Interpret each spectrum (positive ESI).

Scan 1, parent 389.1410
216.086(42); 243.076(53); 303.103(1000) [C13H19O8+ (C4H6O2 lost)]; 304.107(145); 389.141(160) [precursor]
Best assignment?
Ion formula probably C17H25O10+. This scan alone may not settle the call. RT 3.2 min.
Chance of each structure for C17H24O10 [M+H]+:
- COc1cc(C=CC(=O)OCC(O)C(O)C(O)C(O)CO)cc(OC)c1O 16%
- none of these 84%

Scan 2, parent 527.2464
243.046(108); 245.061(121); 261.183(64); 263.196(42); 271.041(34); 279.192(133); 287.036(362); 288.042(37); 289.051(1000); 290.056(85); 441.246(30); 483.255(151) [C23H40NaO9+ (CO2 lost)]; 484.261(50); 527.246(499) [precursor]
Best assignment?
Likely formula C24H40O11 ([M+Na]+, ion C24H40NaO11+). RT 4.4 min.

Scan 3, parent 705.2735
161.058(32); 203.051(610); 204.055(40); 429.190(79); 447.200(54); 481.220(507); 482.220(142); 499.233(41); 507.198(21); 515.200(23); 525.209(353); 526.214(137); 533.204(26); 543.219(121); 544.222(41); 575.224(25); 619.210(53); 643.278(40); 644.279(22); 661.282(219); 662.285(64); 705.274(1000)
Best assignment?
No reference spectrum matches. Formula: undetermined. Losses from the precursor: CO2 to 661.282, C6H10O5 to 543.219, C6H12O6 to 525.209. RT 4.5 min.

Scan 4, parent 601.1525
107.049(99) [C7H7O+]; 301.066(38); 305.043(66); 335.049(72); 365.053(47); 383.115(47); 395.121(68); 405.051(51) [C20H14NaO8+]; 407.110(58); 408.115(43); 419.072(39); 419.117(68); 431.129(59); 437.081(450) [C21H18NaO9+]; 438.086(174); 455.095(1000); 456.096(241); 461.129(41) [C19H25O13+]; 479.138(49); 481.120(49); 599.249(43); 601.152(733) [precursor]
Best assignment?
[M+Na]+ of C27H30O14; a weak lead is Kaempferitrin, CC1OC(Oc2cc(O)c3c(=O)c(OC4OC(C)C(O)C(O)C4O)c(-c4ccc(O)cc4)oc3c2)C(O)C(O)C1O or something close to it. This ion alone may not settle the call. RT 3.7 min.

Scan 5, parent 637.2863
147.115(84) [C11H15+]; 161.058(262) [C10H9O2+]; 161.130(100) [C12H17+]; 163.148(120) [C12H19+]; 199.147(81) [C15H19+]; 205.047(83) [C11H9O4+]; 309.184(103) [C21H25O2+]; 335.163(127) [C22H23O3+]; 335.202(92) [C16H31O7+]; 337.180(179); 351.193(99) [C23H27O3+]; 353.174(184); 353.210(142) [C23H29O3+]; 369.203(148) [C23H29O4+]; 371.184(266); 379.194(109) [C17H31O9+]; 393.204(116); 397.202(244); 415.211(1000); 416.212(282); 457.220(126) [C26H33O7+]; 475.232(263)
Best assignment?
Ion formula probably C32H45O13+. This scan alone may not settle the call. RT 5.0 min.

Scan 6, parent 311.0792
92.049(82) [C6H6N+ (piece *c1ccc(N)cc1)]; 108.043(340) [C6H6NO+]; 110.059(36); 127.049(41) [C5H7N2O2+]; 141.052(50); 154.059(93) [C6H8N3O2+ (piece *Nc1cc(OC)nc(OC)n1)]; 155.067(81); 156.010(368) [C6H6NO2S+ (piece *S(=O)(=O)c1ccc(N)cc1)]; 156.075(1000) [C6H10N3O2+ (piece *Nc1cc(OC)nc(OC)n1)]; 157.011(37); 157.080(54); 173.057(56); 218.022(82) [C6H8N3O4S+ (piece *S(=O)(=O)Nc1cc(OC)nc(OC)n1)]; 230.079(47); 245.103(120) [C12H13N4O2+ (H2O2S lost)]; 311.080(224) [precursor]
What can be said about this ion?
Likely Sulfadimethoxine, COc1cc(NS(=O)(=O)c2ccc(N)cc2)nc(OC)n1 (C12H14N4O4S, [M+H]+). RT 4.3 min.
Chance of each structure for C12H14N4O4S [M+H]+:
- Sulfadimethoxine, COc1cc(NS(=O)(=O)c2ccc(N)cc2)nc(OC)n1 79%
- sulphamoprine, COc1cc(OC)nc(NS(=O)(=O)c2ccc(N)cc2)n1 9%
- Sulfadoxine, COc1ncnc(NS(=O)(=O)c2ccc(N)cc2)c1OC 5%
- none of these 7%

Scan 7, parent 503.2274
95.012(424) [C5H3O2+]; 95.048(416) [C6H7O+]; 135.078(230) [C9H11O+]; 145.063(267) [C10H9O+]; 147.079(442) [C10H11O+]; 151.074(515) [C9H11O2+]; 161.058(1000) [C10H9O2+]; 165.089(321) [C10H13O2+]; 173.095(254) [C12H13O+]; 175.074(598) [C11H11O2+]; 175.110(324) [C12H15O+]; 193.085(367) [C11H13O3+]; 199.110(279) [C14H15O+]; 201.126(227) [C14H17O+]; 225.111(551) [C12H17O4+]; 290.165(254); 291.172(309) [C21H23O+]; 309.183(348) [C21H25O2+]; 319.168(340) [C22H23O2+]; 337.179(516); 365.173(363); 383.184(389) [C23H27O5+]
Which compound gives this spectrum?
Likely formula C27H34O9 ([M+H]+, ion C27H35O9+). RT 4.0 min.

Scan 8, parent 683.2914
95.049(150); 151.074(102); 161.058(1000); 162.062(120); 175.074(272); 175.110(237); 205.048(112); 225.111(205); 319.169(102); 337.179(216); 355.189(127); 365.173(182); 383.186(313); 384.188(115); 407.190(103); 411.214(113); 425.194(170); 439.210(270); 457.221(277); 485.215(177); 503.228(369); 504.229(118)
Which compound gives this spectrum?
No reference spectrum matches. Candidate ion formulas, none certain: C33H47O15+ (96% of fragment height). Losses from the precursor: C6H12O6 to 503.228. RT 4.0 min.

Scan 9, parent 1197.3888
341.101(136) [C19H17O6+]; 383.111(221); 395.112(148); 407.112(160); 425.122(162); 431.132(390); 443.133(247); 449.122(149); 461.144(864); 462.147(209); 467.133(145); 479.152(210); 485.144(344); 497.144(214); 509.144(123); 527.154(313); 545.165(445); 546.168(119); 563.176(1000); 564.178(296); 581.187(321); 599.197(308)
What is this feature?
Ion formula C54H69O30+; adduct and structure open. RT 3.8 min.

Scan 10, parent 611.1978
135.042(1000) [C8H7O2+]; 177.052(206) [C10H9O3+]; 195.027(327) [C9H7O5+]; 219.027(231) [C11H7O5+]; 249.036(99) [C12H9O6+]; 261.036(150) [C13H9O6+]; 279.051(143); 297.060(340) [C13H13O8+]; 313.072(311) [C10H17O11+]; 317.064(244) [C16H13O7+]; 327.086(247); 343.080(507) [C18H15O7+]; 345.095(172) [C18H17O7+]; 367.080(311) [C13H19O12+]; 397.092(146) [C14H21O13+]; 411.109(125) [C15H23O13+]; 427.103(201) [C15H23O14+]; 429.112(153) [C22H21O9+]; 445.113(262); 447.126(312); 463.122(337) [C22H23O11+]; 464.134(104)
What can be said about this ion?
[M+H]+ of C28H34O15; probably Neohesperidin, COc1ccc(C2CC(=O)c3c(O)cc(OC4OC(CO)C(O)C(O)C4OC4OC(C)C(O)C(O)C4O)cc3O2)cc1O or a near isomer. This scan alone may not settle the call. RT 3.8 min.
Chance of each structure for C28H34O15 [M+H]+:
- Hesperidin, COc1ccc(C2CC(=O)c3c(O)cc(OC4OC(COC5OC(C)C(O)C(O)C5O)C(O)C(O)C4O)cc3O2)cc1O 30%
- Neohesperidin, COc1ccc(C2CC(=O)c3c(O)cc(OC4OC(CO)C(O)C(O)C4OC4OC(C)C(O)C(O)C4O)cc3O2)cc1O 10%
- none of these 60%

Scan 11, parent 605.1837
285.075(1000) [C16H13O5+]; 286.079(63); 467.131(37); 485.141(82); 497.146(40) [C26H25O10+]; 515.155(71) [C26H27O11+ (CH7NaO3 lost)]; 516.156(37); 551.152(35); 569.165(100); 587.175(250); 588.177(74); 589.179(31); 605.184(469) [precursor]
Which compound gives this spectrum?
Tentatively O=C(CCc1ccccc1)c1c(O)c(C2OC(CO)C(O)C(O)C2O)c(O)c(C2OC(CO)C(O)C(O)C2O)c1O (C27H34O14, [M+Na]+). RT 4.3 min.
Chance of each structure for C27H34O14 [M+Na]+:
- O=C(CCc1ccccc1)c1c(O)c(C2OC(CO)C(O)C(O)C2O)c(O)c(C2OC(CO)C(O)C(O)C2O)c1O 70%
- none of these 30%

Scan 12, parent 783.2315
159.060(69) [C5H12NaO4+]; 305.080(70); 501.133(98); 567.148(52); 603.168(120); 621.177(176); 623.189(47); 644.013(60); 765.221(267) [C33H42NaO19+ (H2O lost)]; 766.226(53); 783.229(1000) [precursor]
Which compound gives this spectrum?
Ion formula probably C33H44NaO20+. RT 3.5 min.

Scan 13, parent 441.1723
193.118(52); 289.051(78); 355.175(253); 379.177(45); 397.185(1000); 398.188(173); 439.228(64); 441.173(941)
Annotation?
Ion formula C19H30NaO10+; adduct and structure open. This scan alone may not settle the call. RT 4.4 min.

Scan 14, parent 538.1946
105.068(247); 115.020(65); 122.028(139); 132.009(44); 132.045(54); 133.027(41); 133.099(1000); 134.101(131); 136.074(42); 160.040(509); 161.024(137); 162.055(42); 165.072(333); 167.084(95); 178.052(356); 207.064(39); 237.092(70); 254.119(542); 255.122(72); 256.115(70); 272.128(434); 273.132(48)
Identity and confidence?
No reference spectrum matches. Candidate ion formulas, none certain: C22H36NO12S+ (96% of fragment height). If C22H36NO12S+: assigned ions: 178.052 C6H12NO3S+, 167.084 C13H11+, 165.072 C10H13S+, 161.024 C6H9O3S+, 133.099 C10H13+, 133.027 C8H5O2+, 115.020 C5H7OS+, 105.068 C8H9+. RT 3.5 min.

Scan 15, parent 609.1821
309.075(354) [C18H13O5+]; 321.074(268) [C19H13O5+]; 339.085(1000); 351.085(667); 363.084(341); 369.096(689); 393.096(986) [C15H21O12+]; 394.099(265); 405.096(408) [C16H21O12+]; 417.097(341) [C17H21O12+]; 423.106(621) [C16H23O13+]; 435.107(531) [C17H23O13+]; 441.117(368); 453.118(642) [C17H25O14+]; 471.129(756); 472.130(266); 489.135(250) [C24H25O11+]; 495.128(333); 513.139(199) [C26H25O11+ (C2H8O4 lost)]; 537.139(240) [C28H25O11+ (H8O4 lost)]; 555.152(234); 573.161(262) [C28H29O13+ (2 H2O lost)]
Best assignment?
[M+H]+ of C28H32O15; a weak lead is COc1ccc(-c2cc(=O)c3c(O)c(C4OC(CO)C(O)C(O)C4O)c(O)c(C4OC(CO)C(O)C(O)C4O)c3o2)cc1 or something close to it. RT 3.8 min.
Chance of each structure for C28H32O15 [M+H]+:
- COc1ccc(-c2cc(=O)c3c(O)c(C4OC(CO)C(O)C(O)C4O)c(O)c(C4OC(CO)C(O)C(O)C4O)c3o2)cc1 19%
- 3,6-Diglucopyranosyl-5,7-dihydroxy-4'-methoxyflavone, COc1ccc(-c2oc3cc(O)c(C4OC(CO)C(O)C(O)C4O)c(O)c3c(=O)c2C2OC(CO)C(O)C(O)C2O)cc1 10%
- none of these 71%

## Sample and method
Source given for the study: food metagenome
Acquired on: maXis
Material: food
Extract: ethanol-water
Method: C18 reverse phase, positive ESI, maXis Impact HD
Title: GFOP - Food - Plate1-26;28
Accession: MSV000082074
